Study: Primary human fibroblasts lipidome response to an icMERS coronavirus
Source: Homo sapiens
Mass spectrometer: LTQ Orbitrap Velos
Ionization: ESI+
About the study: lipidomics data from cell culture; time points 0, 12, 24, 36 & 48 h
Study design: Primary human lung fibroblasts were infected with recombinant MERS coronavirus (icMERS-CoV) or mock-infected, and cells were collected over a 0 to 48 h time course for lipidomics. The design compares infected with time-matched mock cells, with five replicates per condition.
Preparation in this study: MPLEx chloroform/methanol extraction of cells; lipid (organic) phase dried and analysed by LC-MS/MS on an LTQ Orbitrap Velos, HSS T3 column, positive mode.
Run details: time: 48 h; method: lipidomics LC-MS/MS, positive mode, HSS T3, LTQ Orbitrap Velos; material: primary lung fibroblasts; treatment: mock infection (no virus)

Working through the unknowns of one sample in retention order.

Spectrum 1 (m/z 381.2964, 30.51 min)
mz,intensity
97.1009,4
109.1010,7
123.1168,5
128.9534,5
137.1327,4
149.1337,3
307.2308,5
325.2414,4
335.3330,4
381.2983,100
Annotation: Best ion formula, uncertain: C21H42NaO4+. A better scan would help confirm this.

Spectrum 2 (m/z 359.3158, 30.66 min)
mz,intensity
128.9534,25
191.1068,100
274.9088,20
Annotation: Ion formula C21H43O4+; adduct and structure open. A better scan would help confirm this.

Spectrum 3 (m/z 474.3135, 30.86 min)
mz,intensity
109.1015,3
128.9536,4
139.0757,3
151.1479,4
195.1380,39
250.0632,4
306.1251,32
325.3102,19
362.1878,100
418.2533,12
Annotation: Ranked ion formulas (unconfirmed): C28H45NO3P+, score 0.14.

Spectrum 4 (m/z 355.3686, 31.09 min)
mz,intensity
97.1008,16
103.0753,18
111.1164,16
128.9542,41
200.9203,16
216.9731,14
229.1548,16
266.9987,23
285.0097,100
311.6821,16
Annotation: Likely siloxane background ion. (p = 0.95)

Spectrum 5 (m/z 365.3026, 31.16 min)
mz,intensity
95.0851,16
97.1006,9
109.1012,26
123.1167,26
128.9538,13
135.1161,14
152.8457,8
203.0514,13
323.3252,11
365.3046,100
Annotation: By mass alone: 135.1161 C10H15+, 123.1167 C9H15+, 109.1012 C8H13+, 97.1006 C7H13+, 95.0851 C7H11+.

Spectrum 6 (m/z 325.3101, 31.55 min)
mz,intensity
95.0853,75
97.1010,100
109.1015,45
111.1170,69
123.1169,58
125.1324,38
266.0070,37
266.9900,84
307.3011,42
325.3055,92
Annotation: C21H41O2+; most likely C21H40O2 as [M+H]+. No structure assigned. (p = 0.71).
Peaks:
95.0853 C7H11+
97.1010 C7H13+
109.1015 C8H13+
111.1170 C8H15+
123.1169 C9H15+
125.1324 C9H17+

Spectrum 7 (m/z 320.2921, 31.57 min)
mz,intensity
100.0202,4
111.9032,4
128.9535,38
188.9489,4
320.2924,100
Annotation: Ion formula C19H39NNaO+; adduct and structure open. Another ion of the same compound would help confirm this.

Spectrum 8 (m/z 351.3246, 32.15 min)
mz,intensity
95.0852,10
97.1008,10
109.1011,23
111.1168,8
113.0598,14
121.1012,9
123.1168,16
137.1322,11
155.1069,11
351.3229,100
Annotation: Ranked ion formulas (unconfirmed): C23H43O2+, score 0.77. If C23H43O2+: main product ions: 155.1069 C9H15O2+, 137.1322 C10H17+, 123.1168 C9H15+, 121.1012 C9H13+, 113.0598 C6H9O2+, 111.1168 C8H15+, 109.1011 C8H13+, 97.1008 C7H13+, 95.0852 C7H11+.

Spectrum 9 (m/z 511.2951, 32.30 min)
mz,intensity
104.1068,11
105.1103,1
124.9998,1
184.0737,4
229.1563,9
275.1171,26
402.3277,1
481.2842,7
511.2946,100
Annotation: C29H45NaO4P+; most likely C29H45O4P as [M+Na]+. No structure assigned. Another ion of the same compound would help confirm this. (p = 0.83).
Peaks:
229.1563 C14H22NaO+
481.2842 C28H43NaO3P+
511.2946 C29H45NaO4P+ precursor

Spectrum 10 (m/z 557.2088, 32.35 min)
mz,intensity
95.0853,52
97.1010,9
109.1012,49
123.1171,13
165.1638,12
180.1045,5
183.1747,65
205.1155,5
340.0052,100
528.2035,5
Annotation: By mass alone: 165.1638 C12H21+, 123.1171 C9H15+, 109.1012 C8H13+, 97.1010 C7H13+, 95.0853 C7H11+.

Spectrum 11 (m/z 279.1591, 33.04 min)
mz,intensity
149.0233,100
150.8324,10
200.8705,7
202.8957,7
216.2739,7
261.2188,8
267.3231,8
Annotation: C16H23O4+; most likely C16H22O4 as [M+H]+. No structure assigned. Likely class: Benzene and substituted derivatives. (p = 0.84).
Chance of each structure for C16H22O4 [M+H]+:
30% Diisobutyl phthalate, CC(C)COC(=O)c1ccccc1C(=O)OCC(C)C
6% Octyl hydrogen phthalate, CCCCCCCCOC(=O)c1ccccc1C(=O)O
6% Dibutyl phthalate, CCCCOC(=O)c1ccccc1C(=O)OCCCC
58% not listed
Peaks:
149.0233 C8H5O3+

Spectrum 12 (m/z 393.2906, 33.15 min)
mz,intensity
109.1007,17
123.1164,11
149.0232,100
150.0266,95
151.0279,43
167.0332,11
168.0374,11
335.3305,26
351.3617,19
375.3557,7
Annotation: By mass alone: 123.1164 C9H15+, 109.1007 C8H13+.

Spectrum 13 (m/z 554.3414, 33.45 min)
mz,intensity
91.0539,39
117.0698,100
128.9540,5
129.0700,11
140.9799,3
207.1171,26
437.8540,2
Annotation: By mass alone: 129.0700 C10H9+, 117.0698 C9H9+, 91.0539 C7H7+.

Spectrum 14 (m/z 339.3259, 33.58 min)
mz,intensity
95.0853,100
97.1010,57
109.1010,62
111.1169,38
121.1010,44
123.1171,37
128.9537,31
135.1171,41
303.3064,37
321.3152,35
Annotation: Precursor loses H2O to 321.3152. Ranked ion formulas (unconfirmed): C22H43O2+, score 0.96. Top candidate: [M+H]+ of C22H42O2. If C22H43O2+: fragment formulas: 321.3152 C22H41O+, 135.1171 C10H15+, 123.1171 C9H15+, 121.1010 C9H13+, 111.1169 C8H15+, 109.1010 C8H13+, 97.1010 C7H13+, 95.0853 C7H11+.

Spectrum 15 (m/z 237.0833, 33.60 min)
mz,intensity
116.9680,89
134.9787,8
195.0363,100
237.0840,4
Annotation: Reads as calcium adduct ion (CaC8H21O3S+). (p = 0.93)

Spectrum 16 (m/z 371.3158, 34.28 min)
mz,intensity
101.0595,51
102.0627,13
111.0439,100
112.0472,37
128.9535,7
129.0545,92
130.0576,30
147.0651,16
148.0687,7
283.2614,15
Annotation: C22H43O4+; most likely C22H42O4 as [M+H]+. No structure assigned. Likely class: Fatty Acyls. (p = 1.00).
Chance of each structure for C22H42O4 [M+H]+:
30% Di(2-ethylhexyl) adipate, CCCCC(CC)COC(=O)CCCCC(=O)OCC(CC)CCCC
8% Dioctyl adipate, CCCCCCCCOC(=O)CCCCC(=O)OCCCCCCCC
62% not listed
Peaks:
101.0595 C5H9O2+
111.0439 C6H7O2+
129.0545 C6H9O3+
147.0651 C6H11O4+

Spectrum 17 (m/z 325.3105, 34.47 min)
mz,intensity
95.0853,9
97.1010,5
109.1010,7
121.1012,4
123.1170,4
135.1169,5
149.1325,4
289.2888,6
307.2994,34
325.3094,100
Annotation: C21H41O2+; most likely C21H40O2 as [M+H]+. No structure assigned. Likely class: Fatty Acyls. (p = 0.94).
Peaks:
95.0853 C7H11+
97.1010 C7H13+
109.1010 C8H13+
121.1012 C9H13+
123.1170 C9H15+
135.1169 C10H15+
149.1325 C11H17+
289.2888 C21H37+
307.2994 C21H39O+
325.3094 C21H41O2+ precursor

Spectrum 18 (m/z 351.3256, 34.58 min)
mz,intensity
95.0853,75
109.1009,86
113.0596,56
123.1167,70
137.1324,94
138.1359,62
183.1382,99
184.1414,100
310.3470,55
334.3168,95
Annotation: Ion formula C23H43O2+; adduct and structure open. A better scan would help confirm this. Some main peaks are unassigned, so the spectrum may be mixed.

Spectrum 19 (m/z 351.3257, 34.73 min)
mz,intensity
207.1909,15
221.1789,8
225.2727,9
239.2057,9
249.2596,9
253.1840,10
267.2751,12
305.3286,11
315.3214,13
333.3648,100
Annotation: Ion formula C23H43O2+; adduct and structure open. A better scan would help confirm this. Some main peaks are unassigned, so the spectrum may be mixed.

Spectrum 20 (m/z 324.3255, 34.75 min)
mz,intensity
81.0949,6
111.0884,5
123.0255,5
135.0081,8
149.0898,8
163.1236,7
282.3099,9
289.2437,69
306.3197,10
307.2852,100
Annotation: Best ion formula, uncertain: C21H42NO+.

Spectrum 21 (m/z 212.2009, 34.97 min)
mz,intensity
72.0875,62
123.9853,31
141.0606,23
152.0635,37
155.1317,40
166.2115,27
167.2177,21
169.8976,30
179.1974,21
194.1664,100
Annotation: Best ion formula, uncertain: C13H26NO+. Some main peaks are unassigned, so the spectrum may be mixed.

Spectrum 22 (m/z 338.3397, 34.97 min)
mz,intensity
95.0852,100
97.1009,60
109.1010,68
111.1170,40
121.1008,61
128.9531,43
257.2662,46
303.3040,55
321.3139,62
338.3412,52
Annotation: Best ion formula, uncertain: C22H44NO+. This spectrum alone may not be enough to confirm it. (p = 0.62).
Peaks:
95.0852 C7H11+
97.1009 C7H13+
109.1010 C8H13+
111.1170 C8H15+
121.1008 C9H13+
303.3040 C22H39+
321.3139 C22H41O+
338.3412 C22H44NO+ precursor

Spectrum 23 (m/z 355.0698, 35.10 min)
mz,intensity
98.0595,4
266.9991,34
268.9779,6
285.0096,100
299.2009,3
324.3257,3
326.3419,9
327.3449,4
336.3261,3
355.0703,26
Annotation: Likely siloxane background ion. (p = 0.95)

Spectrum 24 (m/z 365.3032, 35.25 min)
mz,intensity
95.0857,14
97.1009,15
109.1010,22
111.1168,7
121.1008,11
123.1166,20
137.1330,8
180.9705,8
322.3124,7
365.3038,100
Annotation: By mass alone: 137.1330 C10H17+, 123.1166 C9H15+, 121.1008 C9H13+, 111.1168 C8H15+, 109.1010 C8H13+, 97.1009 C7H13+, 95.0857 C7H11+. Ranked ion formulas (unconfirmed): C23H41O3+, score 0.22.

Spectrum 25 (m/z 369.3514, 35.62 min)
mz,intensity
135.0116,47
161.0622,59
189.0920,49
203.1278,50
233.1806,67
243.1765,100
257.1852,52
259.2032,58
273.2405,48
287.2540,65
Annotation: Ion formula C27H45+; adduct and structure open. A better scan would help confirm this. Some main peaks are unassigned, so the spectrum may be mixed.

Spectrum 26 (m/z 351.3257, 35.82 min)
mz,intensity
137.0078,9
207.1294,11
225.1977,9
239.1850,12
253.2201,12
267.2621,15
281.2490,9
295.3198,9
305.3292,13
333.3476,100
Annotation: Ion formula C23H43O2+; adduct and structure open. A better scan would help confirm this. Some main peaks are unassigned, so the spectrum may be mixed.

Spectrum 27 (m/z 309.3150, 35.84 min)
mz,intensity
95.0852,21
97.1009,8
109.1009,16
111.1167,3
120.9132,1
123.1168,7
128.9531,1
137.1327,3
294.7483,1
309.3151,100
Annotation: A weak lead: FOH 21:2, C21H40O, [M+H]+. (p = 0.50).
Peaks:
95.0852 C7H11+
97.1009 C7H13+
109.1009 C8H13+
111.1167 C8H15+
123.1168 C9H15+
137.1327 C10H17+
309.3151 C21H41O+ precursor

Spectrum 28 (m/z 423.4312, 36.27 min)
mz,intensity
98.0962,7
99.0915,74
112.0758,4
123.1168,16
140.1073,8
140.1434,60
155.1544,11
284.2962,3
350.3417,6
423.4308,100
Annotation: [M+H]+ of C27H54N2O; a weak lead is N-(2,2,6,6-tetramethylpiperidin-4-yl)octadecanamide, CCCCCCCCCCCCCCCCCC(=O)NC1CC(C)(C)NC(C)(C)C1 or something close to it. (p = 0.65).
Chance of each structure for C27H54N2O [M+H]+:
65% N-(2,2,6,6-tetramethylpiperidin-4-yl)octadecanamide, CCCCCCCCCCCCCCCCCC(=O)NC1CC(C)(C)NC(C)(C)C1
35% not listed
Peaks:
98.0962 C6H12N+
99.0915 C5H11N2+
112.0758 C6H10NO+
123.1168 C9H15+
140.1073 C8H14NO+
140.1434 C9H18N+
155.1544 C9H19N2+
350.3417 C23H44NO+
423.4308 C27H55N2O+ precursor

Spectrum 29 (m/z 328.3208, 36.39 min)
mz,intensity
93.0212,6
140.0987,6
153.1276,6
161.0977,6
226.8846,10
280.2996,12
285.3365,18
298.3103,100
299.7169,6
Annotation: Best ion formula, uncertain: C20H42NO2+. (p = 0.75).
Peaks:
153.1276 C10H17O+
280.2996 C19H38N+
298.3103 C19H40NO+

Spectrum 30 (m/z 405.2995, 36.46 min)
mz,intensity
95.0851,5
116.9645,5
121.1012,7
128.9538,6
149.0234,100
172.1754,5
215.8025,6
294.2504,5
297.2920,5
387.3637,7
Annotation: Best ion formula, uncertain: C25H41O4+. Likely class: Benzene and substituted derivatives. A better scan would help confirm this. (p = 0.73).
Peaks:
95.0851 C7H11+
121.1012 C9H13+
149.0234 C8H5O3+
